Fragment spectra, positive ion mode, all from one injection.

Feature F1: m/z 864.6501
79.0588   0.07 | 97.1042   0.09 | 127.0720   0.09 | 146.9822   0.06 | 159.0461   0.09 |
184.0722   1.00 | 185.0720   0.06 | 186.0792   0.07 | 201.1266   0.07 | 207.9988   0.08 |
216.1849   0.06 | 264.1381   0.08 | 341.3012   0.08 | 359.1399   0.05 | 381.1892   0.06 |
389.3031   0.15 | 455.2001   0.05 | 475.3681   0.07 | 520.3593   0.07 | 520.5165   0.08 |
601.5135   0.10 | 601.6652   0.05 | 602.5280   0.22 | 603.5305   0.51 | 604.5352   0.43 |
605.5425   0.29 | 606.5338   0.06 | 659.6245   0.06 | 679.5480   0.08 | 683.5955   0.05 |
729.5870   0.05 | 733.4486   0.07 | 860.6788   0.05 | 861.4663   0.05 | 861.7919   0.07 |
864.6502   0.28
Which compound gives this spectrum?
Likely formula C50H90NO8P ([M+H]+, ion C50H91NO8P+). Class: Glycerophospholipids. A better scan would help confirm this. tR 528 s.
Peaks:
146.9822 = C4H4O4P+
201.1266 = C14H17O+
207.9988 = C5H7NO6P+
264.1381 = C18H18NO+
341.3012 = C21H41O3+
389.3031 = C25H41O3+
601.5135 = C39H69O4+
603.5305 = C39H71O4+
604.5352 = C35H75NO4P+
683.5955 = C45H79O4+ (loss of C5H12NO4P)
729.5870 = C46H82O4P+ (loss of C4H9NO4)
864.6502 = precursor

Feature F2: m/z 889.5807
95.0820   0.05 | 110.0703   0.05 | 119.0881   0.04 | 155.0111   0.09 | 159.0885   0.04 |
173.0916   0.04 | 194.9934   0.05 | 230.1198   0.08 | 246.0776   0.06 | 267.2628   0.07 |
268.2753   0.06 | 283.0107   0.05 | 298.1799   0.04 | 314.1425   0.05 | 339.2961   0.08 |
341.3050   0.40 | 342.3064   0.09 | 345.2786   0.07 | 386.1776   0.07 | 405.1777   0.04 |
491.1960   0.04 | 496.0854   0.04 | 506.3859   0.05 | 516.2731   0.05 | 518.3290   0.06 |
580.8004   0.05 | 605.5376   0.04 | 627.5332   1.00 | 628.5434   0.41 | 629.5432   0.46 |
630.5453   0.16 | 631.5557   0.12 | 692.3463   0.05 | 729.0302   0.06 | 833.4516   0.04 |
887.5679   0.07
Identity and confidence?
Probably PI 38:3, C47H85O13P, as [M+H]+. tR 401 s.
Peaks:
341.3050 = C21H41O3+
345.2786 = C23H37O2+
405.1777 = C22H30O5P+
627.5332 = C41H71O4+
629.5432 = C41H73O4+

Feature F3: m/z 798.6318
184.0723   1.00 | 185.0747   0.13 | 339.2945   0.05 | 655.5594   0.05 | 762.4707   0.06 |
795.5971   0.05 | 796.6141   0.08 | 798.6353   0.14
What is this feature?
Tentative composition C46H89NO7P+. tR 418 s.
Peaks:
655.5594 = C43H75O4+ (loss of C3H14NO3P)
798.6353 = precursor

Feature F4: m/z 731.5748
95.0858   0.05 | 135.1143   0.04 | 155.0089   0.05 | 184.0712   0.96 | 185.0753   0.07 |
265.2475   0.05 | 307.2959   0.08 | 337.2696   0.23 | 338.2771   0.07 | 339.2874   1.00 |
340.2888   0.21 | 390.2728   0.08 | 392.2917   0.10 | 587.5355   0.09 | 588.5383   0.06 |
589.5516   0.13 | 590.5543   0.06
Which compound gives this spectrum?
Composition C41H81NO7P+; not identified further. The selected precursor is its M+1 isotope peak. tR 596 s.

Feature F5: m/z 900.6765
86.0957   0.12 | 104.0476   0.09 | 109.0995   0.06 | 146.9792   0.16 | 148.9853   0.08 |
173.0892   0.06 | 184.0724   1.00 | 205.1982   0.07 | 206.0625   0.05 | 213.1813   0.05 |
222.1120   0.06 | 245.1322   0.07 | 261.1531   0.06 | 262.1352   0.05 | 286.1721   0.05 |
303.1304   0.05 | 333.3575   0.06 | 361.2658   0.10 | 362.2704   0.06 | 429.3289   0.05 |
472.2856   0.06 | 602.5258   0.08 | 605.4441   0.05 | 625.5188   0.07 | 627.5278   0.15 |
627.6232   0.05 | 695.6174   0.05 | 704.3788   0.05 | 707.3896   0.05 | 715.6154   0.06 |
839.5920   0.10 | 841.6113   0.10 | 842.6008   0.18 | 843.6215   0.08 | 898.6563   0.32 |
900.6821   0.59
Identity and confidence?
Tentatively the lipid PC O-46:8 (C54H94NO7P, [M+H]+). A better scan would help confirm this. tR 523 s.
Peaks:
86.0957 = C5H12N+
104.0476 = C7H6N+
109.0995 = C8H13+
222.1120 = C12H16NO3+
245.1322 = C19H17+
625.5188 = C41H69O4+
627.5278 = C41H71O4+
627.6232 = C40H83O4+
841.6113 = C51H86O7P+ (loss of C3H9N)
842.6008 = C50H85NO7P+ (loss of C4H10)
843.6215 = C51H88O7P+ (loss of C3H7N)
900.6821 = precursor

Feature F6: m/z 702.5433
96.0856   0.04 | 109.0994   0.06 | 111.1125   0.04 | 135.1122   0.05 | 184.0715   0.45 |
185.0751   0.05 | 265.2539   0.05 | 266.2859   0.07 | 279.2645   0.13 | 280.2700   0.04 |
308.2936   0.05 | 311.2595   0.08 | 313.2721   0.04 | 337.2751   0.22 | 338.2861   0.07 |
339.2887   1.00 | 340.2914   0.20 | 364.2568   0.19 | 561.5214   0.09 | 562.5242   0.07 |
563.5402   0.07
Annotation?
Composition C39H77NO7P+; not identified further. A better scan would help confirm this. tR 460 s.
Peaks:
109.0994 = C8H13+
279.2645 = C19H35O+
308.2936 = C20H38NO+
313.2721 = C19H37O3+
339.2887 = C21H39O3+
364.2568 = C18H39NO4P+
561.5214 = C37H69O3+ (loss of C2H8NO4P)
562.5242 = C33H73NO3P+ (loss of C6H4O4)
563.5402 = C37H71O3+ (loss of C2H6NO4P)

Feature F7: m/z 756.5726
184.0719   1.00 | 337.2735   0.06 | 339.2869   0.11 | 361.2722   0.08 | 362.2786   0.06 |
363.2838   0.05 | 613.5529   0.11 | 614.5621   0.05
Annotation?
Tentatively the lipid SM 37:4;O3 (C42H79N2O7P, [M+H]+). The selected precursor is its M+1 isotope peak. tR 541 s.

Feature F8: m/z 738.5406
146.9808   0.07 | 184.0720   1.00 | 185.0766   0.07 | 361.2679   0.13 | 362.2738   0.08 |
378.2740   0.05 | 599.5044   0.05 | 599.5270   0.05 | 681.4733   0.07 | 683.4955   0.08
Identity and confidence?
Probably PC O-34:5, C42H76NO7P, as [M+H]+. tR 606 s.
Peaks:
683.4955 = C39H72O7P+ (loss of C3H5N)

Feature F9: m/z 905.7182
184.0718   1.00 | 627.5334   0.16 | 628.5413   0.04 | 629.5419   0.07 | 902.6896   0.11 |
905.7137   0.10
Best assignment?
Tentatively the lipid PC O-46:6 (C54H98NO7P, [M+H]+). The selected precursor is its M+1 isotope peak. tR 553 s.

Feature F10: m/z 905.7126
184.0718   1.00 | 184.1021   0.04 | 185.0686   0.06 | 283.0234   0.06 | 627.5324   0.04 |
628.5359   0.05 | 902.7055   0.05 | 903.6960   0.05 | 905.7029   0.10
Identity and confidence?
Tentatively the lipid PC O-46:6 (C54H98NO7P, [M+H]+). The selected precursor is its M+1 isotope peak. tR 584 s.

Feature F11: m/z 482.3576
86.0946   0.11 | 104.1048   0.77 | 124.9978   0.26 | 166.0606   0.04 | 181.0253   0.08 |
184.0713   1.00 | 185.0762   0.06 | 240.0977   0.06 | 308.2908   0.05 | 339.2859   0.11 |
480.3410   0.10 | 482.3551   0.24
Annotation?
Probably LPC O-16:0, C24H52NO6P, as [M+H]+. tR 413 s.
Peaks:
86.0946 = C5H12N+
124.9978 = C2H6O4P+
166.0606 = C5H13NO3P+
181.0253 = C5H10O5P+
240.0977 = C8H19NO5P+
339.2859 = C21H39O3+ (loss of C3H14NO3P)
482.3551 = precursor

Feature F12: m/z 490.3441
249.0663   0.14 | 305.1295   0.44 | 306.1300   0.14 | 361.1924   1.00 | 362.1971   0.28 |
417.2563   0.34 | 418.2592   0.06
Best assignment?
Tentative composition C29H49NO3P+. tR 586 s.
Peaks:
305.1295 = C17H22O3P+ (loss of C12H27N)
361.1924 = C21H30O3P+ (loss of C8H19N)
Chance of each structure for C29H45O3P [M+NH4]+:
CC(C)(C)c1ccc(OP(C)(=O)Oc2ccc(C(C)(C)C)cc2C(C)(C)C)c(C(C)(C)C)c1 (24%)
bis(2,4-ditert-butylphenyl) methyl phosphite, COP(Oc1ccc(C(C)(C)C)cc1C(C)(C)C)Oc1ccc(C(C)(C)C)cc1C(C)(C)C (7%)
none of these (69%)

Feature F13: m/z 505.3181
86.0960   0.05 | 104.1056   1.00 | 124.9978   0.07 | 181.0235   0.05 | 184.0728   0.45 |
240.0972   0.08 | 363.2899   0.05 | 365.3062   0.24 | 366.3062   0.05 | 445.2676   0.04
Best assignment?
Small ions: 104.1056 C5H14NO+, 86.0960 C5H12N+. Commonly read as 104.1056 (choline), though other structures fit. Formula: undetermined. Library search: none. tR 422 s.

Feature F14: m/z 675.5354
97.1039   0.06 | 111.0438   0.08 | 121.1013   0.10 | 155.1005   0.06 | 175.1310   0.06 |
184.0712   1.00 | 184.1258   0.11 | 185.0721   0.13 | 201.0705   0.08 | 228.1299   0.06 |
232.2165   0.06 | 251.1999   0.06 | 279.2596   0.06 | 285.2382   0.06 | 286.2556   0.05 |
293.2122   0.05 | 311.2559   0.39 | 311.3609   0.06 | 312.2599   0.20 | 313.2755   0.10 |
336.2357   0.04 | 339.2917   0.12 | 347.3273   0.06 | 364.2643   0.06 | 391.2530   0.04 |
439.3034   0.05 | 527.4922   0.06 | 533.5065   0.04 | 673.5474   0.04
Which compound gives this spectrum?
Tentatively the lipid SM 32:1;O2 (C37H75N2O6P, [M+H]+). A better scan would help confirm this. tR 593 s.
Peaks:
111.0438 = C6H7O2+
121.1013 = C9H13+
175.1310 = C9H19O3+
251.1999 = C16H27O2+
285.2382 = C17H33O3+
311.2559 = C19H35O3+
347.3273 = C24H43O+

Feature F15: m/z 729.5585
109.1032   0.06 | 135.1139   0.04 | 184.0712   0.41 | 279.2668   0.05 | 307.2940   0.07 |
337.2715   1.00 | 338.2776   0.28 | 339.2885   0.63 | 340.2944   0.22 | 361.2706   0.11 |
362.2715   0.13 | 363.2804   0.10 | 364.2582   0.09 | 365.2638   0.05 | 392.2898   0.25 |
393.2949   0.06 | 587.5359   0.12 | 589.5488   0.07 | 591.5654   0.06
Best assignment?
Tentative composition C41H79NO7P+. The selected precursor is its M+1 isotope peak. tR 456 s.

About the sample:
Species: Homo sapiens
Instrument: maXis
Sample: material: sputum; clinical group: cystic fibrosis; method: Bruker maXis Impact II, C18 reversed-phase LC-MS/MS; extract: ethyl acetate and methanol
Project: Longitudinal CF Sputum Samples
Tags: Cystic Fibrosis
Accession: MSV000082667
